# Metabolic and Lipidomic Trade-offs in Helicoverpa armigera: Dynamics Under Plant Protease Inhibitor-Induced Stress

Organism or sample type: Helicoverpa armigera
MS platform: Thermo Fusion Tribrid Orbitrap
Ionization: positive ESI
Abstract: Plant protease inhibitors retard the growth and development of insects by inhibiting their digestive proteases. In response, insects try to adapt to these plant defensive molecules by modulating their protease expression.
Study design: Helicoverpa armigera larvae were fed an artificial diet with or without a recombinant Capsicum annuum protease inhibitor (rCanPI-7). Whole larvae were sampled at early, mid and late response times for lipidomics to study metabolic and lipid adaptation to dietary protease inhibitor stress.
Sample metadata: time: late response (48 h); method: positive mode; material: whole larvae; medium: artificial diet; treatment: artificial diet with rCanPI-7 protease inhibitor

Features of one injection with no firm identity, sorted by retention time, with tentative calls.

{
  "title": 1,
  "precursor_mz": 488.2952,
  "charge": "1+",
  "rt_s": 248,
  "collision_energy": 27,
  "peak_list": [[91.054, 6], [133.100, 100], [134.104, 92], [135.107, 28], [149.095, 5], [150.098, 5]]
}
Fragments with one fitting formula: 133.100 C10H13+, 91.054 C7H7+.

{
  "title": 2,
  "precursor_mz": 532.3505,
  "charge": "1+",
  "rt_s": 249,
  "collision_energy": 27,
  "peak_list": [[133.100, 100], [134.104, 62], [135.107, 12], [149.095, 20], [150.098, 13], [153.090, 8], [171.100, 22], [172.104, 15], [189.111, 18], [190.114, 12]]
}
Best ion formula, uncertain: C31H48NO6+. The selected precursor is its M+2 isotope peak.

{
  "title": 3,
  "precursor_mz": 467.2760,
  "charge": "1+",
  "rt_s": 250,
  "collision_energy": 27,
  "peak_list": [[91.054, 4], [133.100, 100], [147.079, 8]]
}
Best ion formula, uncertain: C29H39O5+.
Peaks:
  91.054 C7H7+
  133.100 C10H13+
  147.079 C10H11O+
Possible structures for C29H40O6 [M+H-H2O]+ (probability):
  CCCc1ccc(C2OC(C(O)CO)C3OC(c4ccc(CCC)cc4)OC(CCC)C3O2)cc1, p=0.23
  other, p=0.77

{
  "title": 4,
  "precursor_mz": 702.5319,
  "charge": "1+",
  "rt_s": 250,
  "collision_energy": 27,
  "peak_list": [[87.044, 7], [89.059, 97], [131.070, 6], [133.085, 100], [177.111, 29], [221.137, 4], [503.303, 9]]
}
Best ion formula, uncertain: C35H76NO12+.
Peaks:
  87.044 C4H7O2+
  89.059 C4H9O2+
  131.070 C6H11O3+
  133.085 C6H13O3+
  177.111 C8H17O4+
  221.137 C10H21O5+
  503.303 C22H47O12+ (loss of C13H29N)
Possible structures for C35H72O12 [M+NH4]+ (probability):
  CCCCCCCCCCCCCOCCOCCOCCOCCOCCOCCOCCOCCOCCOCCOCCO, p=0.35
  other, p=0.65

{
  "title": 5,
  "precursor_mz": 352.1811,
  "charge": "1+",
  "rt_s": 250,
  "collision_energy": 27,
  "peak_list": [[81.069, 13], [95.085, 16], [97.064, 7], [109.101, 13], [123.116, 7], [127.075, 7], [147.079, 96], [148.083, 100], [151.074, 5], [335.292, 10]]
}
Best ion formula, uncertain: C19H27O6+. The selected precursor is its M+1 isotope peak.

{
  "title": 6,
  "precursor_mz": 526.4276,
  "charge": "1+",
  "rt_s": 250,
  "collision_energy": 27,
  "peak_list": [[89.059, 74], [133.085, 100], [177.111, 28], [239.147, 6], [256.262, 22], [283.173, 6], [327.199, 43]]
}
Best ion formula, uncertain: C27H60NO8+.
Peaks:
  239.147 C10H23O6+
  256.262 C16H34NO+
  283.173 C12H27O7+
  327.199 C14H31O8+ (loss of C13H29N)

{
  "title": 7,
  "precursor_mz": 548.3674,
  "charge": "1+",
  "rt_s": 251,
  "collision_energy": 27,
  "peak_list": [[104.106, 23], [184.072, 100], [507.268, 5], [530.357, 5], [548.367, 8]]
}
A weak lead: LPC 20:2, C28H54NO7P, [M+H]+.
Peaks:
  104.106 C5H14NO+
  184.072 C5H15NO4P+
  530.357 C28H53NO6P+ (loss of H2O)
  548.367 precursor

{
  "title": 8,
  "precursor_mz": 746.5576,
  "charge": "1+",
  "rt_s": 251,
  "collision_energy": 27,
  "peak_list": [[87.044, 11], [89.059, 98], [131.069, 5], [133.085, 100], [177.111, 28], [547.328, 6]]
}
Best ion formula, uncertain: C37H80NO13+.
Peaks:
  87.044 C4H7O2+
  89.059 C4H9O2+
  131.069 C6H11O3+
  133.085 C6H13O3+
  177.111 C8H17O4+
  547.328 C24H51O13+ (loss of C13H29N)
Possible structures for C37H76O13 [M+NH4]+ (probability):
  CCCCCCCCCCCCCOCCOCCOCCOCCOCCOCCOCCOCCOCCOCCOCCOCCO, p=0.16
  CCCCCCCCCCCC(C)OCCOCCOCCOCCOCCOCCOCCOCCOCCOCCOCCOCCO (in silico), p=0.06
  other, p=0.78

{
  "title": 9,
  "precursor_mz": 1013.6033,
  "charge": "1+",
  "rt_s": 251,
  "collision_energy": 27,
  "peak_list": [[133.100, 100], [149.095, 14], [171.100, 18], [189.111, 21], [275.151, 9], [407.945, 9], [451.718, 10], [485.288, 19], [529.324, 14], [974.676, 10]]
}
Fragments with one fitting formula: 133.100 C10H13+.

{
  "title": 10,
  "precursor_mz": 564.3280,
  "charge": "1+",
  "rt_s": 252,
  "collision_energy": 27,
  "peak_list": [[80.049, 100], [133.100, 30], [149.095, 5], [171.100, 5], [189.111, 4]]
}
Best ion formula, uncertain: C25H52NNaO9P+. This ion alone may not settle the call.
Peaks:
  80.049 C5H6N+
  133.100 C10H13+
  149.095 C10H13O+
  171.100 C9H15O3+
  189.111 C9H17O4+

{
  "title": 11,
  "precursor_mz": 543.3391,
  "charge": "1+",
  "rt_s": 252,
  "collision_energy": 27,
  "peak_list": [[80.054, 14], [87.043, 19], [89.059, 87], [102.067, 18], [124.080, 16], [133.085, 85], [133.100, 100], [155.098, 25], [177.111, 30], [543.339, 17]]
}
Fragments with one fitting formula: 133.100 C10H13+, 89.059 C4H9O2+, 87.043 C4H7O2+. Commonly read as 89.059 (polyethylene glycol unit), though other structures fit.

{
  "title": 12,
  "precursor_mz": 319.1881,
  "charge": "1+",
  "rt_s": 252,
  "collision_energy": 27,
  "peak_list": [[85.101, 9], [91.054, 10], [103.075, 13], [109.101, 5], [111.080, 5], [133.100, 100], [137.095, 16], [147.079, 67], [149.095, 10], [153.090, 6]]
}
Best ion formula, uncertain: C19H27O4+.
Peaks:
  85.101 C6H13+
  91.054 C7H7+
  103.075 C5H11O2+
  109.101 C8H13+
  111.080 C7H11O+
  133.100 C10H13+ (loss of C9H14O4)
  137.095 C9H13O+ (loss of C10H14O3)
  147.079 C10H11O+ (loss of C9H16O3)
  149.095 C10H13O+ (loss of C9H14O3)
  153.090 C9H13O2+ (loss of C10H14O2)

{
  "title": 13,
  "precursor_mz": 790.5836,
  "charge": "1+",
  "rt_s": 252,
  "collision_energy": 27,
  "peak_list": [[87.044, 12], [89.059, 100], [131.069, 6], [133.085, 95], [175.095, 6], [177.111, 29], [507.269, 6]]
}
C39H84NO14+; most likely C39H80O14 as [M+NH4]+. No structure assigned.
Peaks:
  87.044 C4H7O2+
  89.059 C4H9O2+
  131.069 C6H11O3+
  133.085 C6H13O3+
  175.095 C8H15O4+
  177.111 C8H17O4+
Possible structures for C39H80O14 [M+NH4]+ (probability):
  CCCCCCCCCCCCCOCCOCCOCCOCCOCCOCCOCCOCCOCCOCCOCCOCCOCCO, p=0.30
  CCCCCCCCCCCC(C)OCCOCCOCCOCCOCCOCCOCCOCCOCCOCCOCCOCCOCCO (in silico), p=0.04
  CC(C)CCCCCCCCCCOCCOCCOCCOCCOCCOCCOCCOCCOCCOCCOCCOCCOCCO, p=0.04
  other, p=0.62

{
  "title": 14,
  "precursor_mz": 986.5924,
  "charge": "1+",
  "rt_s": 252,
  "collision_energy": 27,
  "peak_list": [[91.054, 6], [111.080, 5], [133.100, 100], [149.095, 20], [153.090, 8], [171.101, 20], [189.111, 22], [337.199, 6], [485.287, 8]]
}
[2M+NH4]+ of C29H40O6; a weak lead is CCCc1ccc(C2OC(C(O)CO)C3OC(c4ccc(CCC)cc4)OC(CCC)C3O2)cc1 or something close to it. This ion alone may not settle the call.
Peaks:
  91.054 C7H7+
  111.080 C7H11O+
  133.100 C10H13+
  149.095 C10H13O+
  153.090 C9H13O2+
  171.101 C9H15O3+
  189.111 C9H17O4+
  337.199 C19H29O5+
  485.287 C29H41O6+

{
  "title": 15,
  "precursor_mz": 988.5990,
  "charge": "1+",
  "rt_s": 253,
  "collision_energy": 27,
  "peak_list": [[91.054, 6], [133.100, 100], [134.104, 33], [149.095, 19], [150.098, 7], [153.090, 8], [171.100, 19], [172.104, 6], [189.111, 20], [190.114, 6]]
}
Fragments with one fitting formula: 133.100 C10H13+, 91.054 C7H7+.

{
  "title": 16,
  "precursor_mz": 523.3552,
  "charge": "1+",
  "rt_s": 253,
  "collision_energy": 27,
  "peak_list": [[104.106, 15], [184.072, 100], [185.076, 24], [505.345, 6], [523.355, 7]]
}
The ion is C26H53NO7P+. The selected precursor is its M+1 isotope peak. The spectrum may be mixed.

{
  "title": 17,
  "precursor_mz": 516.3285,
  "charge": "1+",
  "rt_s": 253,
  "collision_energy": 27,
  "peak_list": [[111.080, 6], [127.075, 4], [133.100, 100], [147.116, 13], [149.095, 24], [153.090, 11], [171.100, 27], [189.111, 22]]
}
Fragments with one fitting formula: 147.116 C11H15+, 133.100 C10H13+. Ranked ion formulas (unconfirmed): C28H47NNaO6+ 0.09; C25H46N3O8+ 0.09.

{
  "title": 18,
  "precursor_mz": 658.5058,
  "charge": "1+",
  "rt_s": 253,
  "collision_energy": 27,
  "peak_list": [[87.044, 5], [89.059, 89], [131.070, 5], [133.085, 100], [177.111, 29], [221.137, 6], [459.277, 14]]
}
C33H72NO11+; most likely C33H68O11 as [M+NH4]+. No structure assigned. Likely class: Organooxygen compounds.
Peaks:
  87.044 C4H7O2+
  89.059 C4H9O2+
  131.070 C6H11O3+
  133.085 C6H13O3+
  177.111 C8H17O4+
  221.137 C10H21O5+
  459.277 C20H43O11+ (loss of C13H29N)
Possible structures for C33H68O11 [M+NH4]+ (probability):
  C13-Alcohol-10-ethoxylate, CCCCCCCCCCCCCOCCOCCOCCOCCOCCOCCOCCOCCOCCOCCO, p=0.23
  CCCCCCCCCCCC(C)OCCOCCOCCOCCOCCOCCOCCOCCOCCOCCO, p=0.20
  CC(C)CCCCCCCCCCOCCOCCOCCOCCOCCOCCOCCOCCOCCOCCO, p=0.05
  other, p=0.52

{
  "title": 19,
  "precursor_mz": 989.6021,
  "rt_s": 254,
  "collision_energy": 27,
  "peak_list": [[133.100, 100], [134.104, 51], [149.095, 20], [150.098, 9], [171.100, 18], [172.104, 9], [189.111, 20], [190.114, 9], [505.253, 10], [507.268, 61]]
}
Fragments with one fitting formula: 133.100 C10H13+.

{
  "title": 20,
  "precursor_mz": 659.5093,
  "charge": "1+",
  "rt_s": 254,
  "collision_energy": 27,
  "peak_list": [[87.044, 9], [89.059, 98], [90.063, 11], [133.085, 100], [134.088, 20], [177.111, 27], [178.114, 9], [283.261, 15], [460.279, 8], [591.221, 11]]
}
The ion is C33H72NO11+. The selected precursor is its M+1 isotope peak.

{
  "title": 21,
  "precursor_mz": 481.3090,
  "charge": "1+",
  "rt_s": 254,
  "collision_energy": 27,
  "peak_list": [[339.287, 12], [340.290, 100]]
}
The ion is C23H47NO7P+. The selected precursor is its M+1 isotope peak.

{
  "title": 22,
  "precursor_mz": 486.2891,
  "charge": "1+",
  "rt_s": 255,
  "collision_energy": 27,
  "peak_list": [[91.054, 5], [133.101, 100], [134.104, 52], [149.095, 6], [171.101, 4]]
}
Fragments with one fitting formula: 133.101 C10H13+, 91.054 C7H7+.

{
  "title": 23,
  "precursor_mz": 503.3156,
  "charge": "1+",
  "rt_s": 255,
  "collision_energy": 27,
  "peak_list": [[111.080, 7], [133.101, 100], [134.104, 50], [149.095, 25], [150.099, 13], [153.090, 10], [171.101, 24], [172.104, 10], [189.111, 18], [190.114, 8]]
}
Best ion formula, uncertain: C26H48O7P+. This ion alone may not settle the call.
Peaks:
  111.080 C7H11O+
  133.101 C10H13+
  149.095 C10H13O+
  153.090 C9H13O2+
  171.101 C9H15O3+
  189.111 C9H17O4+

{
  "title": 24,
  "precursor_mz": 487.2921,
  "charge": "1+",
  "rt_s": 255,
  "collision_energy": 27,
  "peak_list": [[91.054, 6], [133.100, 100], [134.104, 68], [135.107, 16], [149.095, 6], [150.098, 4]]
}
Fragments with one fitting formula: 133.100 C10H13+, 91.054 C7H7+.

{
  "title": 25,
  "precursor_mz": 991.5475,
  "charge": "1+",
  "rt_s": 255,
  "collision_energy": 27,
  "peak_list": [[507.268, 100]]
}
Best ion formula, uncertain: C58H80NaO12+. This ion alone may not settle the call.

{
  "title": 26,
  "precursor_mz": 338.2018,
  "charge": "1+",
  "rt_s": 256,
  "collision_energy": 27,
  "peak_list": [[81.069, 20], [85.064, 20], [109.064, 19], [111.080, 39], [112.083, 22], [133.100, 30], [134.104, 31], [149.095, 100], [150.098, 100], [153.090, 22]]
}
Best ion formula, uncertain: C19H29O5+. The selected precursor is its M+1 isotope peak.

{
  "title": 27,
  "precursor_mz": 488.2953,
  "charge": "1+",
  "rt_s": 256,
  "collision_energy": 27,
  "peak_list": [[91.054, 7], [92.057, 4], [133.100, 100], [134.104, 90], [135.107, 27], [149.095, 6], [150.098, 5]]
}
Fragments with one fitting formula: 133.100 C10H13+, 91.054 C7H7+.

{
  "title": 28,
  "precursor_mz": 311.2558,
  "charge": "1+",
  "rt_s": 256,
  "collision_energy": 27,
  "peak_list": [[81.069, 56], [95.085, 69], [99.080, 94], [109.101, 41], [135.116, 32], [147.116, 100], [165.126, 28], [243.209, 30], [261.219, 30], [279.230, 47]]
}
A weak lead: FA 18:2;O methyl ester, C19H34O3, [M+H]+.
Peaks:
  81.069 C6H9+
  95.085 C7H11+
  99.080 C6H11O+
  109.101 C8H13+
  135.116 C10H15+ (loss of C9H20O3)
  147.116 C11H15+ (loss of C8H20O3)
  165.126 C11H17O+ (loss of C8H18O2)
  243.209 C18H27+ (loss of CH8O3)
  261.219 C18H29O+ (loss of CH6O2)
  279.230 C18H31O2+ (loss of CH4O)

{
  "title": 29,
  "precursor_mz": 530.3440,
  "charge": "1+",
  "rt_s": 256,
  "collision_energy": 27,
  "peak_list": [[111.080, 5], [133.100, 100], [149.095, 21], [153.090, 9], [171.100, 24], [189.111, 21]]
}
C31H48NO6+; most likely C31H44O6 as [M+NH4]+. No structure assigned.
Peaks:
  111.080 C7H11O+
  133.100 C10H13+
  149.095 C10H13O+
  153.090 C9H13O2+
  171.100 C9H15O3+
  189.111 C9H17O4+

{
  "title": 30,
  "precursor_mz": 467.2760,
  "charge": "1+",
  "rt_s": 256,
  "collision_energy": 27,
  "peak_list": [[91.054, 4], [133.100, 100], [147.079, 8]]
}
Best ion formula, uncertain: C29H39O5+.
Peaks:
  91.054 C7H7+
  133.100 C10H13+
  147.079 C10H11O+
Possible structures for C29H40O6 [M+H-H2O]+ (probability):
  CCCc1ccc(C2OC(C(O)CO)C3OC(c4ccc(CCC)cc4)OC(CCC)C3O2)cc1, p=0.23
  other, p=0.77

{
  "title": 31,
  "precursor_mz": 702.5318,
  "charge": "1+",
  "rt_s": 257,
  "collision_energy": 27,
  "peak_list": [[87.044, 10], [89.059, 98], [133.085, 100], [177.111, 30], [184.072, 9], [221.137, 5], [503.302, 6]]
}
Best ion formula, uncertain: C35H76NO12+.
Peaks:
  87.044 C4H7O2+
  89.059 C4H9O2+
  133.085 C6H13O3+
  177.111 C8H17O4+
  221.137 C10H21O5+
  503.302 C22H47O12+ (loss of C13H29N)
Possible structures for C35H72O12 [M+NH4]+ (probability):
  CCCCCCCCCCCCCOCCOCCOCCOCCOCCOCCOCCOCCOCCOCCOCCO, p=0.35
  other, p=0.65

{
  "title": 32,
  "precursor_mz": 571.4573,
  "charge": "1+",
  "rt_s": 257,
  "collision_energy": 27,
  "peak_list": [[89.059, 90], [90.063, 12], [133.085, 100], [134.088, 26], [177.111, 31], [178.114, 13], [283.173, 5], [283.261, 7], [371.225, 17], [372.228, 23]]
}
C29H64NO9+; most likely C29H60O9 as [M+NH4]+. No structure assigned. The selected precursor is its M+1 isotope peak.

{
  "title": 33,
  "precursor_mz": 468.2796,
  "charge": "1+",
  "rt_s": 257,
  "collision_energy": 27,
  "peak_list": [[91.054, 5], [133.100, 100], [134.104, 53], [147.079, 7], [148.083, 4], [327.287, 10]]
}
Fragments with one fitting formula: 133.100 C10H13+, 91.054 C7H7+.

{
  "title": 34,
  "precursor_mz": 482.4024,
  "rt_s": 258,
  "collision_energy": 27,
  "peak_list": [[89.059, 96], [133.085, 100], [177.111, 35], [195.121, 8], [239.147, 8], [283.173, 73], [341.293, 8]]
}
C25H56NO7+; most likely C25H52O7 as [M+NH4]+. No structure assigned.
Peaks:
  195.121 C8H19O5+
  239.147 C10H23O6+
  283.173 C12H27O7+ (loss of C13H29N)
Possible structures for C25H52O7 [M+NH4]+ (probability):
  CCCCCCCCCCCCCOCCOCCOCCOCCOCCOCCO, p=0.13
  CCCCCCCCCCCC(C)OCCOCCOCCOCCOCCOCCO (in silico), p=0.07
  other, p=0.80
